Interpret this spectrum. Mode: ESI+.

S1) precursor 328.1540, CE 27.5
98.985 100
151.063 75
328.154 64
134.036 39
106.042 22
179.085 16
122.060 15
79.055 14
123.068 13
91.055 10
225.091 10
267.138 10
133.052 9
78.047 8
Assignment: Ion formula probably C19H22NO4+.
Assigned peaks: 328.154 precursor; 267.138 C18H19O2+ (loss of CH3NO2); 225.091 C15H13O2+; 179.085 C14H11+; 151.063 C8H9NO2+•; 134.036 C8H6O2+•; 123.068 C7H9NO+•; 122.060 C7H8NO+; 106.042 C7H6O+•; 91.055 C7H7+; 79.055 C6H7+

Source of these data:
Organism listed for the study: Clematis chinensis
Instrument: Q Exactive
Data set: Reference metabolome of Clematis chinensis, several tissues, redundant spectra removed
